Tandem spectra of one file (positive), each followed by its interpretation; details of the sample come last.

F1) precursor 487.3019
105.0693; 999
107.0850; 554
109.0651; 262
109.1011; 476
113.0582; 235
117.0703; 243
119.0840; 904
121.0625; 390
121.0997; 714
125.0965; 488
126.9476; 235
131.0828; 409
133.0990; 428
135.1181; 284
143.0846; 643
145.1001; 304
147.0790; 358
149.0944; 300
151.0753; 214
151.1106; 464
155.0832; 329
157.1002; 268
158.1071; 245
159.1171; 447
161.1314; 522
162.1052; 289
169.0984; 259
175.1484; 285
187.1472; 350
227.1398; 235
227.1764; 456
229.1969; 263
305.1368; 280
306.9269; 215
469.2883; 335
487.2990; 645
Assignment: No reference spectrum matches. Ranked ion formulas (unconfirmed): C27H44NaO6+, score 0.45. Neutral losses: H2O to 469.2883. Small ions: 159.1171 C12H15+, 125.0965 C8H13O+, 117.0703 C9H9+, 109.1011 C8H13+, 107.0850 C8H11+, 105.0693 C8H9+. Retention time: 528 s.

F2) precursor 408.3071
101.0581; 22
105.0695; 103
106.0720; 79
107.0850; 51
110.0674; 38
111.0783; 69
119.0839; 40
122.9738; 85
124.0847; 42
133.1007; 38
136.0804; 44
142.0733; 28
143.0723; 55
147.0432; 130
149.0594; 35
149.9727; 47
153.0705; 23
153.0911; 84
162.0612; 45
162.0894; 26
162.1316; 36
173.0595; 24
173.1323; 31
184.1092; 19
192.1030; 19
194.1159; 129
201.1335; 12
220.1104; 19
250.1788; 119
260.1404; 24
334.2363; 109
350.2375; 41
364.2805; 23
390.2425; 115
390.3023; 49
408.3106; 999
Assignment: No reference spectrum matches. Formula: undetermined. Small ions: 173.1323 C13H17+, 107.0850 C8H11+, 105.0695 C8H9+. Retention time: 529 s.

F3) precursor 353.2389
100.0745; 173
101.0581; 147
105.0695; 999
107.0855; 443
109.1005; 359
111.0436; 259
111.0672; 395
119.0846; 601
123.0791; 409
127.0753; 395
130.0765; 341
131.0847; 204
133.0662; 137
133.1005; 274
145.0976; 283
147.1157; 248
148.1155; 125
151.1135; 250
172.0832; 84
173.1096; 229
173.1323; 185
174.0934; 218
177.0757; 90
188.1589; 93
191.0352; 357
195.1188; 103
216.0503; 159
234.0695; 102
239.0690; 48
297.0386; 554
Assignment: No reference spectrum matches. Formula: undetermined. Small ions: 107.0855 C8H11+, 105.0695 C8H9+. Retention time: 531 s.

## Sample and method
Organism: Oldenlandia diffusa
Mass spectrometer: 6545 Q-TOF LC/MS
Preparation in this study: 50% ethanol extract; LC-Q-TOF (Agilent 6545), positive ion mode, data-dependent acquisition.
Material: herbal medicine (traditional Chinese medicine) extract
Extract: 50% ethanol
Dataset: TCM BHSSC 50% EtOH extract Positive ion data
